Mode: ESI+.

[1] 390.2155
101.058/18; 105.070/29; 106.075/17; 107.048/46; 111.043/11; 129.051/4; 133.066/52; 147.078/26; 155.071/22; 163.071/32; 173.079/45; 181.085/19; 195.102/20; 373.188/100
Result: Mass differences fit NH3 to 373.188. Small ions: 105.070 C8H9+. Ranked ion formulas (unconfirmed): C18H33ClN3O4+, score 0.11. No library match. Observed at 334 s.

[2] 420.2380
69.035/4; 73.065/6 "C4H9O+"; 86.099/5; 91.053/17; 105.068/10; 119.049/100 "C8H7O+"; 119.083/13; 133.064/15 "C9H9O+"; 137.059/6 "C8H9O2+"; 147.080/7 "C10H11O+"; 173.097/5 "C12H13O+"; 201.128/7 "C14H17O+"; 265.107/35 "C14H17O5+"; 283.116/16 "C14H19O6+"; 403.156/10
Result: Best ion formula, uncertain: C23H34NO6+. Observed at 339 s.

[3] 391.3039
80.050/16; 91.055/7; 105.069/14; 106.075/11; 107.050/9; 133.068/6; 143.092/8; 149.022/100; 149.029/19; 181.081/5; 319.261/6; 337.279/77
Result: Small ions: 91.055 C7H7+, 80.050 C5H6N+. No formula scored well. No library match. Observed at 344 s.

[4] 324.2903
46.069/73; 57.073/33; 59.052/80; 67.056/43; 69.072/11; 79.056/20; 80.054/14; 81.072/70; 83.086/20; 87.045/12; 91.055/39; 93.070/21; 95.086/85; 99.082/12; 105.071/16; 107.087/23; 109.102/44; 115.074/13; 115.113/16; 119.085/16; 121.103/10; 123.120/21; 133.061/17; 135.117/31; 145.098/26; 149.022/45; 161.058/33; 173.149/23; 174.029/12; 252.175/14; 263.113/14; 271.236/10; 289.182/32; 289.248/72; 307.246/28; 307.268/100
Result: Composition C20H38NO2+; not identified further. Some main peaks are unassigned, so the spectrum may be mixed. Observed at 350 s.

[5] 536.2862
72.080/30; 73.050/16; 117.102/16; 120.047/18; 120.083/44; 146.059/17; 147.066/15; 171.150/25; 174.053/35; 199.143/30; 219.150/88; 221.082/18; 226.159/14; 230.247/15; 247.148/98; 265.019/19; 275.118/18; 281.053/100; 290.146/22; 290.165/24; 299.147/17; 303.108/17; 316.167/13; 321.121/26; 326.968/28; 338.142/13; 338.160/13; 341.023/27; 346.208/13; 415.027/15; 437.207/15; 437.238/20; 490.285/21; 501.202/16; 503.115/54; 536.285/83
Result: Small ions: 117.102 C5H13N2O+, 72.080 C4H10N+. No formula scored well. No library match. Observed at 353 s.

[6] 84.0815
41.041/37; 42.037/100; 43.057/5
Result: Best ion formula, uncertain: C5H10N+. This ion alone may not settle the call. Some main peaks are unassigned, so the spectrum may be mixed. Observed at 354 s.

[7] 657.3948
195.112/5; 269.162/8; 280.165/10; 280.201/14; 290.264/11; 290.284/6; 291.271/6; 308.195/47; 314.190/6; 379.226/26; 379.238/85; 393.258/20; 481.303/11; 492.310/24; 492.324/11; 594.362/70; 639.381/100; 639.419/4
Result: Ranked ion formulas (unconfirmed): C33H57N2O11+, score 0.32. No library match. Observed at 356 s.

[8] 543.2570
137.061/9; 215.072/8 "C13H11O3+"; 230.244/5; 264.087/7; 307.099/28 "C19H15O4+"; 308.121/4; 339.126/22 "C20H19O5+"; 424.125/9; 437.193/100 "C26H29O6+"; 441.193/22 "C25H29O7+"; 543.258/21 "precursor"
Result: Best ion formula, uncertain: C30H39O9+. This scan alone may not settle the call. Observed at 358 s.

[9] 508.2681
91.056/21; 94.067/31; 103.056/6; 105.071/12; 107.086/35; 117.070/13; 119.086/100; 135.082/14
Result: Small ions: 119.086 C9H11+, 117.070 C9H9+, 107.086 C8H11+, 105.071 C8H9+. No formula scored well. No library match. Observed at 361 s.

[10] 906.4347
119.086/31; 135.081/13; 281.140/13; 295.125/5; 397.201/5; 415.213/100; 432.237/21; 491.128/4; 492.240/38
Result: Small ions: 135.081 C9H11O+, 119.086 C9H11+. No formula scored well. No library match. Observed at 362 s.

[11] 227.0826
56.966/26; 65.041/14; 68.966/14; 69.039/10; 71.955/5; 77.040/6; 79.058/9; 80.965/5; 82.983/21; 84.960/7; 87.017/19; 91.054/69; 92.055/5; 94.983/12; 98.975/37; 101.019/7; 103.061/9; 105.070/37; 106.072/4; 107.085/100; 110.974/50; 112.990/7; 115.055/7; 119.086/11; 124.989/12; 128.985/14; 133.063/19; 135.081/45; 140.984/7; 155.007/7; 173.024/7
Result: Small ions: 119.086 C9H11+, 115.055 C9H7+, 105.070 C8H9+. No formula scored well. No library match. Observed at 363 s.

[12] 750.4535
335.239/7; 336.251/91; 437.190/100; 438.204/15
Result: Ranked ion formulas (unconfirmed): C37H69NO12P+, score 0.26. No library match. Observed at 363 s.

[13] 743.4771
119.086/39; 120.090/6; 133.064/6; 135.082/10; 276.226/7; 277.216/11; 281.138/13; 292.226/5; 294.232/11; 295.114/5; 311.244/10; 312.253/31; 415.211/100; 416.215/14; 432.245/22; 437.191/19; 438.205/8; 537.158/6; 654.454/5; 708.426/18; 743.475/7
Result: Small ions: 135.082 C9H11O+, 119.086 C9H11+. No formula scored well. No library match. Observed at 364 s.

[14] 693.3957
316.231/85 "C12H31N5NaO3+"; 438.192/100
Result: Ion C35H54N6NaO7+, likely [M+Na]+ of C35H54N6O7; structure open. This ion alone may not settle the call. Observed at 369 s.

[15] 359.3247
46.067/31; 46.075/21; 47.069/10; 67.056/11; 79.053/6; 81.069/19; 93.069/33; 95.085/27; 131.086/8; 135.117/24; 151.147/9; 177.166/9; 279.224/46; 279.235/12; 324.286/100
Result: Small ions: 135.117 C10H15+, 131.086 C10H11+. No formula scored well. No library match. Observed at 372 s.

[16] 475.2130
105.071/83 "C8H9+"; 107.050/44 "C7H7O+"; 113.060/6 "C6H9O2+"; 121.066/50 "C8H9O+"; 125.099/20; 131.053/14; 133.066/90 "C9H9O+"; 145.059/22; 145.070/44; 147.082/22 "C10H11O+"; 158.071/15; 159.081/53 "C11H11O+"; 163.077/100 "C10H11O2+"; 189.086/75; 239.110/19; 251.117/29; 265.126/29; 275.102/40; 307.120/42 "C16H19O6+"; 331.234/22
Result: Best ion formula, uncertain: C29H31O6+. This ion alone may not settle the call. Observed at 375 s.

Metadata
Source given for the study: unidentified soil organisms
Acquired on: TripleTOF 5600
Run details: material: soil; method: positive mode, TripleTOF 5600
Project: Nitrogen deposition soil samples
Keywords: untargeted soil metabolomics
